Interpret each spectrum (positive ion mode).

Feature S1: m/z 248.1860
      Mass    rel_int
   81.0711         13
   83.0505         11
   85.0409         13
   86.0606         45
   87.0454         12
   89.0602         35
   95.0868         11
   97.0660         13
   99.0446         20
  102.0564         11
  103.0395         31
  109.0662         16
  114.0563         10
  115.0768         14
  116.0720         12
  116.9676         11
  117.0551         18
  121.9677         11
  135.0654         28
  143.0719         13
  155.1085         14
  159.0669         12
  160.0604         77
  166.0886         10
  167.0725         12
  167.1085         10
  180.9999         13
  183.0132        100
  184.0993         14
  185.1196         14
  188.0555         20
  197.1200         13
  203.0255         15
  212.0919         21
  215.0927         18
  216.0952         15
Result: Main product ions: 135.0654 C5H11O4+, 117.0551 C5H9O3+, 103.0395 C4H7O3+, 99.0446 C5H7O2+, 89.0602 C4H9O2+. Tentative composition C12H26NO4+. Much of the strong signal is not assigned to this ion. Retention 50 s.

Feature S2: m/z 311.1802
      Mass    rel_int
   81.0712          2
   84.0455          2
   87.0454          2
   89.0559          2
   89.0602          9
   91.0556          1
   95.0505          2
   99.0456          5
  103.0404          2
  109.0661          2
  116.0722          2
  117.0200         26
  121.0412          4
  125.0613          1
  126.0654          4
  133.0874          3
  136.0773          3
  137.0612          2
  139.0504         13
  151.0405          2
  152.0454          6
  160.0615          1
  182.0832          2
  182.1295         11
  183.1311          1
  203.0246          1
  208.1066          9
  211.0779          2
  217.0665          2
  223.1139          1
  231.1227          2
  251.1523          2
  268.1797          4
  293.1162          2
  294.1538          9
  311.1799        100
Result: Mass differences fit NH3 to 294.1538. Fragments with one fitting formula: 139.0504 C6H7N2O2+, 89.0602 C4H9O2+. Possible markers: 89.0602 (polyethylene glycol unit). No confident formula. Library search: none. Retention 51 s.

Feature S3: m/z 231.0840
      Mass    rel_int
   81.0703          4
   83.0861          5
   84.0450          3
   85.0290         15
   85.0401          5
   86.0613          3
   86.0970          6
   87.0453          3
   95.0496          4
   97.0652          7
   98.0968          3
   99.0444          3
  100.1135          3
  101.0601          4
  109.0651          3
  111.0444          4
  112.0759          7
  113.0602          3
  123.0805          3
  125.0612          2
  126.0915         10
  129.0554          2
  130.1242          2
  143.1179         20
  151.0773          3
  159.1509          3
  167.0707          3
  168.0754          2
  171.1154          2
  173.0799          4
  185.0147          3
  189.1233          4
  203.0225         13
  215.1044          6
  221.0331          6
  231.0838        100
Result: Fragments with one fitting formula: 126.0915 C7H12NO+, 112.0759 C6H10NO+, 101.0601 C5H9O2+, 95.0496 C6H7O+, 85.0401 C3H5N2O+, 84.0450 C4H6NO+, 81.0703 C6H9+. Possible markers: 84.0450 (glutamate or glutamine fragment). No confident formula. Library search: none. Retention 52 s.

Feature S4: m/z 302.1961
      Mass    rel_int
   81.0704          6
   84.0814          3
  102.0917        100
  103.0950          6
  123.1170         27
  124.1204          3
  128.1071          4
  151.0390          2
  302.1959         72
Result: Main product ions: 123.1170 C9H15+, 102.0917 C5H12NO+. Tentatively CC1(C)CC(OC(=O)CCC(=O)O)CC(C)(C)N1CCO (C15H27NO5, [M+H]+). Estimated probability 0.66. Retention 53 s.
Candidates for C15H27NO5 [M+H]+, with the chance of each: 66% CC1(C)CC(OC(=O)CCC(=O)O)CC(C)(C)N1CCO; 5% CC1(C)CC(O)CC(C)(C)N1CCOC(=O)CCC(=O)O; 4% CCON1C(C)(C)CC(OC(=O)CCC(=O)O)CC1(C)C; 3% CC(O)N1C(C)(C)CC(OC(=O)CCC(=O)O)CC1(C)C; 22% other

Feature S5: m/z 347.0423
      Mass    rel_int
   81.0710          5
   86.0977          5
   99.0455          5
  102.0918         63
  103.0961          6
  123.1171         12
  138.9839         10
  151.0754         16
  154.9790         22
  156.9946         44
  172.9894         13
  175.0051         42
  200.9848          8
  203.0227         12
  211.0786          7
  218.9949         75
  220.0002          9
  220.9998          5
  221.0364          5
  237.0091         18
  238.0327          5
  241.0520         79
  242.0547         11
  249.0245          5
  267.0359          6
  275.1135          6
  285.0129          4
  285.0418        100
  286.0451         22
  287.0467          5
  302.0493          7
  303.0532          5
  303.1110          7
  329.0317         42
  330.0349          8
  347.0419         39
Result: Mass differences fit H2O to 329.0317. Fragments with one fitting formula: 123.1171 C9H15+, 102.0918 C5H12NO+. No confident formula. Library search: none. Retention 53 s.

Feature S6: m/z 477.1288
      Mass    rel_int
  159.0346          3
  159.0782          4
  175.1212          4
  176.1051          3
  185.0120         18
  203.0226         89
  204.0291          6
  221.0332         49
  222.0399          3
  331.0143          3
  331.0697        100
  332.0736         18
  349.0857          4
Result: Reads as metal adduct ion. Estimated probability 0.73. Retention 54 s.

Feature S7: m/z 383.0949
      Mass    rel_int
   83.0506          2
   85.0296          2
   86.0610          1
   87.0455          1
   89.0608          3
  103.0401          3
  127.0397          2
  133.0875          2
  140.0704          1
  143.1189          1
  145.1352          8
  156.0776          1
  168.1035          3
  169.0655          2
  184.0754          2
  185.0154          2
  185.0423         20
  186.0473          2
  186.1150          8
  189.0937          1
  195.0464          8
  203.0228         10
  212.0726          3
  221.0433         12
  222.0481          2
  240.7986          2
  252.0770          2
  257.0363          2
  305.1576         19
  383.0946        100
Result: Mass differences fit C6H10O5 to 221.0433. Fragments: 221.0433 C9H10NaO5+, 185.0423 C6H10NaO5+, 89.0608 C4H9O2+. Ion C15H20NaO10+, likely [M+Na]+ of C15H20O10; structure open. Retention 54 s.

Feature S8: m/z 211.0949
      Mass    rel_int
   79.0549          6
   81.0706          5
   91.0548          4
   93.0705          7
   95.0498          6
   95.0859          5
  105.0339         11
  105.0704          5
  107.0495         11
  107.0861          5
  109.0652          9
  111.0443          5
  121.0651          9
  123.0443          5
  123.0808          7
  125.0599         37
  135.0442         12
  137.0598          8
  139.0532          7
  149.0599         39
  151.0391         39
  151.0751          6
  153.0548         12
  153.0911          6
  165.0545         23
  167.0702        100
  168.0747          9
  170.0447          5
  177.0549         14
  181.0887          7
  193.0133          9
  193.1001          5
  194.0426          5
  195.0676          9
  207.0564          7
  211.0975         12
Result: Mass differences fit C2H6O to 165.0545. Tentative composition C9H16NaO4+. A better scan would help confirm this. Retention 54 s.

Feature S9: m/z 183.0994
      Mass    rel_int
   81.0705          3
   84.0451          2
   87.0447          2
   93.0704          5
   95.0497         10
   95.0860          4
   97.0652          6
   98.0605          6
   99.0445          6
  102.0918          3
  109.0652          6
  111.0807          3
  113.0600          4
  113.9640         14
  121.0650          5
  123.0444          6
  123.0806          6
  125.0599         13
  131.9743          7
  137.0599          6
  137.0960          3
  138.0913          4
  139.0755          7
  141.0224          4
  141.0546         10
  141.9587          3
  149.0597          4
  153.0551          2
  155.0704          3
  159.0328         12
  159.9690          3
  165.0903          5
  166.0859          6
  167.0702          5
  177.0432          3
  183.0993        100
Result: Mass differences fit H2O to 165.0903. Fragments with one fitting formula: 138.0913 C8H12NO+, 125.0599 C7H9O2+, 123.0444 C7H7O2+, 113.0600 C6H9O2+, 111.0807 C7H11O+, 109.0652 C7H9O+, 102.0918 C5H12NO+, 87.0447 C4H7O2+. No confident formula. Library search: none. Retention 54 s.

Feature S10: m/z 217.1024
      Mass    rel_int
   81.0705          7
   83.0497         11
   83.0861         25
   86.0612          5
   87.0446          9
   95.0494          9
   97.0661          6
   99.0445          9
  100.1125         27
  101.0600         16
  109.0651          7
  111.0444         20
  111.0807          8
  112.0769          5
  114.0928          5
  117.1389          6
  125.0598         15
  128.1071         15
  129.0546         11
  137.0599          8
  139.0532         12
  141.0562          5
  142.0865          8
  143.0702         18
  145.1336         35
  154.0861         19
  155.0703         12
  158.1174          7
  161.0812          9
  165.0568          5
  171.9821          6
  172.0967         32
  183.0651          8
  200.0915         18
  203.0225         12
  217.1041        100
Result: Fragments with one fitting formula: 145.1336 C7H17N2O+, 128.1071 C7H14NO+, 125.0598 C7H9O2+, 111.0444 C6H7O2+, 101.0600 C5H9O2+, 100.1125 C6H14N+, 83.0861 C6H11+, 83.0497 C5H7O+. No confident formula. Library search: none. Retention 55 s.

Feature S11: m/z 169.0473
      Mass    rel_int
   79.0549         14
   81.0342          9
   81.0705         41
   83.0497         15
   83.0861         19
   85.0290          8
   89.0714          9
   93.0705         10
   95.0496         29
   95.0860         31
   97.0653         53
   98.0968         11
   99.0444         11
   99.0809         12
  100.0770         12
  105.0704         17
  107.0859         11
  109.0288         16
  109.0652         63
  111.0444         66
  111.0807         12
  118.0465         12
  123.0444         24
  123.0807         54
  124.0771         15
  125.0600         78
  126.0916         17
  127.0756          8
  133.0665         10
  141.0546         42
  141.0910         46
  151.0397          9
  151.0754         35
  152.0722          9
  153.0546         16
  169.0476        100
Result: Tentative composition C6H10NaO4+. The call may need more than this one scan. Retention 57 s.

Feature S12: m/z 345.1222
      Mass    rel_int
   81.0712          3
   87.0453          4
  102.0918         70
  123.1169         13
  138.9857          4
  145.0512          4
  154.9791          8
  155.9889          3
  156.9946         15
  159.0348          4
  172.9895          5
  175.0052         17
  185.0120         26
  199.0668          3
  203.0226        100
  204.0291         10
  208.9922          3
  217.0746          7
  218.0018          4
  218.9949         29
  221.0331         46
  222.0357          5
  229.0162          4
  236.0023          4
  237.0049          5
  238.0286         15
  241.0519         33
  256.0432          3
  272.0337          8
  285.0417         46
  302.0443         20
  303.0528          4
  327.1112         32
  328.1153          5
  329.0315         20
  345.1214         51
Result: Mass differences fit H2O to 327.1112. Fragments with one fitting formula: 123.1169 C9H15+, 102.0918 C5H12NO+. No confident formula. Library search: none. Retention 57 s.

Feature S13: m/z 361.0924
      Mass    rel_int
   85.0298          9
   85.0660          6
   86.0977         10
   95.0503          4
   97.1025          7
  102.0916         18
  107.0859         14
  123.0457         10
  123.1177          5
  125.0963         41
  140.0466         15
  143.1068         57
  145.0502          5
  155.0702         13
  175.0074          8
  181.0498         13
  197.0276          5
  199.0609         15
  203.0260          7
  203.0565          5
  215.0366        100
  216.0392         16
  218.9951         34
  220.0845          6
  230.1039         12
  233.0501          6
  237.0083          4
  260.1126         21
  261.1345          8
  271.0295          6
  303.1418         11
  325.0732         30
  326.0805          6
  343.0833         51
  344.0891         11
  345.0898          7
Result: Mass differences fit H2O to 343.0833. Fragments with one fitting formula: 155.0702 C8H11O3+, 143.1068 C8H15O2+, 125.0963 C8H13O+, 107.0859 C8H11+, 102.0916 C5H12NO+. No confident formula. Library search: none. Retention 57 s.

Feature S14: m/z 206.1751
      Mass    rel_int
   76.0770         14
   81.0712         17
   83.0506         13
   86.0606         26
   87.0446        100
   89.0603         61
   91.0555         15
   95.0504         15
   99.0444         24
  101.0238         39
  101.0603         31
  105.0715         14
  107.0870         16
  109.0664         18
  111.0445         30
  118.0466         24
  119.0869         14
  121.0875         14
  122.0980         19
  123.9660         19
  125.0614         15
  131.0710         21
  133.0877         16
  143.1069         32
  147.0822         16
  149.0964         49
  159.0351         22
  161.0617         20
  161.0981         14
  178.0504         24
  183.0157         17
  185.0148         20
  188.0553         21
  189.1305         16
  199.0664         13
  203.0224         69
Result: Tentative composition C10H24NO3+. Much of the strong signal is not assigned to this ion. Retention 58 s.

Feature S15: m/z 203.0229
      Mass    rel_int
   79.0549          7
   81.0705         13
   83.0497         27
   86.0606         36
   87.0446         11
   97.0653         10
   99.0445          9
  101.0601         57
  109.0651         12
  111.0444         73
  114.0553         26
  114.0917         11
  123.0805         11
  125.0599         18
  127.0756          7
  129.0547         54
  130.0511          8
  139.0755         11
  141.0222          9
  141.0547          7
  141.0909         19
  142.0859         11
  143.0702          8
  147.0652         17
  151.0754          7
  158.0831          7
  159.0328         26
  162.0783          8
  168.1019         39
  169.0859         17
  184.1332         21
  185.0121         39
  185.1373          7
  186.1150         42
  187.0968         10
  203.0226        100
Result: Mass differences fit H2O to 185.0121, CO2 to 159.0328. Fragments with one fitting formula: 129.0547 C6H9O3+, 125.0599 C7H9O2+, 114.0553 C5H8NO2+, 111.0444 C6H7O2+, 99.0445 C5H7O2+, 87.0446 C4H7O2+, 86.0606 C4H8NO+, 83.0497 C5H7O+. No confident formula. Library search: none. Retention 58 s.

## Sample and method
Species: Homo sapiens
Instrument: Q Exactive
Study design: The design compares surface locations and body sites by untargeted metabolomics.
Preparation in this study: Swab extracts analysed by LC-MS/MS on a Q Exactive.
Area: left
Material: skin swab
Data set: MS Human habitat Group 3
